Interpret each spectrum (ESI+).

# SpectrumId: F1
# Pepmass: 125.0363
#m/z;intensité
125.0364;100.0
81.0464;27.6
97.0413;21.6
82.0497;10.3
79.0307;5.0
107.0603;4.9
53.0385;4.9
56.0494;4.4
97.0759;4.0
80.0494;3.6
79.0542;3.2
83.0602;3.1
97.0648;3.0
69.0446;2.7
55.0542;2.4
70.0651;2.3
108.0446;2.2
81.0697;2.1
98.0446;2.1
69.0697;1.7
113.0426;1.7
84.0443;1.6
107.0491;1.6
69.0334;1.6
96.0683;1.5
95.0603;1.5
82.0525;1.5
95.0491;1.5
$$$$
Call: Composition C5H10KO+; not identified further. This ion alone may not settle the call. The spectrum may be mixed. Retention time: 5.7 min. Energy setting: 35.

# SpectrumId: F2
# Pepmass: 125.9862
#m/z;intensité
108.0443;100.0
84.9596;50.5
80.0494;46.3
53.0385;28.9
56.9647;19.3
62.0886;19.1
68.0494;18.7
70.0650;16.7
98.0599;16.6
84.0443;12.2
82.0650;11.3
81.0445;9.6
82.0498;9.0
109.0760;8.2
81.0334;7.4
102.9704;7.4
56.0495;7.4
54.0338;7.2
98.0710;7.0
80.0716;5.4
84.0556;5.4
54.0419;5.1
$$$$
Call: No annotation. The spectrum may be mixed. Retention time: 5.7 min. Energy setting: 35.

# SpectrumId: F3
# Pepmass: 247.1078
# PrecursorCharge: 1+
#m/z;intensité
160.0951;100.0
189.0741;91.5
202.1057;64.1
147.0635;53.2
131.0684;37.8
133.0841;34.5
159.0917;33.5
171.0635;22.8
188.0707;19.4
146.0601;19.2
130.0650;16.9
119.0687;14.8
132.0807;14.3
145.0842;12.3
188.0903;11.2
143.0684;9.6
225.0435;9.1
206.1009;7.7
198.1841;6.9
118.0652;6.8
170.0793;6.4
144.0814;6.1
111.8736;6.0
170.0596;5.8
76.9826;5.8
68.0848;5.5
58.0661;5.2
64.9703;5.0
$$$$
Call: Composition C13H15N2O3+; not identified further. Some main peaks are unassigned, so the spectrum may be mixed. Retention time: 5.7 min. Energy setting: 35.

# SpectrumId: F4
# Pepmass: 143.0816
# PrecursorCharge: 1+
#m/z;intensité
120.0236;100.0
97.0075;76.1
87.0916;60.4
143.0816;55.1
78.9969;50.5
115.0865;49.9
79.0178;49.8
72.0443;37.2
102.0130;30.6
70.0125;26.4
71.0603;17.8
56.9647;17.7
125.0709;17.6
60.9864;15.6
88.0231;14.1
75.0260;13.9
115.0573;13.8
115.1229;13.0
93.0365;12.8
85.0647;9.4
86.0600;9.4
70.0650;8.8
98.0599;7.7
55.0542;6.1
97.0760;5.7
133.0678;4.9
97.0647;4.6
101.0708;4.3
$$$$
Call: Composition C6H11N2O2+; not identified further. Some main peaks are unassigned, so the spectrum may be mixed. The spectrum may be mixed. Retention time: 5.7 min. Energy setting: 35.

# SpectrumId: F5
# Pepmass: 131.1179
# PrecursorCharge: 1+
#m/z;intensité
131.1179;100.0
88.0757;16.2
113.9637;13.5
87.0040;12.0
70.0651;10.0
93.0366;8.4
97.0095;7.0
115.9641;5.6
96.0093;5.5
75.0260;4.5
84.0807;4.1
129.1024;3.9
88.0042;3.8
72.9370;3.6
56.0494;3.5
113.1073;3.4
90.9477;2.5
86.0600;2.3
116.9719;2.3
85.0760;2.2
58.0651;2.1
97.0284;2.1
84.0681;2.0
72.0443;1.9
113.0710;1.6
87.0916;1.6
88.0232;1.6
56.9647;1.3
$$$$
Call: Composition C6H15N2O+; not identified further. Possibly formed in the source. Retention time: 5.7 min. Energy setting: 35.

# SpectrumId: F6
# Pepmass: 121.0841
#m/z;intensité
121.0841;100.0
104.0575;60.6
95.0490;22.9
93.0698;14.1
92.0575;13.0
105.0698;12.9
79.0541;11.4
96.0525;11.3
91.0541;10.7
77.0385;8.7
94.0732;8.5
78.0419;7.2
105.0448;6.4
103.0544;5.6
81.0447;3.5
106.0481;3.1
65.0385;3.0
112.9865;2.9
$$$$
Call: Neutral losses: NH3 to 104.0575, HCN to 94.0732. Retention time: 5.7 min. Energy setting: 35.

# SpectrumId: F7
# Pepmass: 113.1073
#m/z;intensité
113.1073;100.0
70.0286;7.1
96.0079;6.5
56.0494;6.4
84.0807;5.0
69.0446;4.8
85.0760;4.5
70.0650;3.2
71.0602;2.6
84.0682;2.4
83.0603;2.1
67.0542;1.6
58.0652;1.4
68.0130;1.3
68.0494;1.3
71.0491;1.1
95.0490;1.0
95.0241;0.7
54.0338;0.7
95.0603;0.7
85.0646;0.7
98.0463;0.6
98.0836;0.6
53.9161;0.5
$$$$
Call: Composition C6H13N2+; not identified further. The spectrum may be mixed. Retention time: 5.7 min. Energy setting: 35.
Peaks: m/z 113.1073 C6H13N2+ precursor; m/z 85.0760 C4H9N2+ (C2H4 lost); m/z 84.0807 C5H10N+ (CH3N lost); m/z 83.0603 C4H7N2+ (C2H6 lost); m/z 71.0602 C3H7N2+ (C3H6 lost); m/z 70.0650 C4H8N+ (C2H5N lost); m/z 69.0446 C3H5N2+ (C3H8 lost); m/z 68.0494 C4H6N+ (C2H7N lost); m/z 67.0542 C5H7+ (CH6N2 lost); m/z 58.0652 C3H8N+ (C3H5N lost); m/z 56.0494 C3H6N+ (C3H7N lost); m/z 54.0338 C3H4N+ (C3H9N lost)

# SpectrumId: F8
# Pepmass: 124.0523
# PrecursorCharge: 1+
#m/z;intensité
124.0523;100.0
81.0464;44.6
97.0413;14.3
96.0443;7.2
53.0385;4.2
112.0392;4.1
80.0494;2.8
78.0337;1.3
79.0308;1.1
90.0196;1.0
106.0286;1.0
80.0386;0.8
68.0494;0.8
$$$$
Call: Neutral losses: HCN to 97.0413, HNCO to 81.0464. Small ions: 96.0443 C5H6NO+, 80.0494 C5H6N+, 53.0385 C4H5+. Formula candidates: C3H11NO2P+, score 0.16. Retention time: 5.7 min. Energy setting: 35.

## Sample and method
Organism or sample type: Homo sapiens
MS platform: Thermo Orbitrap Fusion Lumos Tribrid
Run details: method: reversed-phase positive mode; clinical group: leukemia; material: pre-infusion CD19 CAR-T cells; outcome: Long term responders; sample source: CAR-T cells
Project: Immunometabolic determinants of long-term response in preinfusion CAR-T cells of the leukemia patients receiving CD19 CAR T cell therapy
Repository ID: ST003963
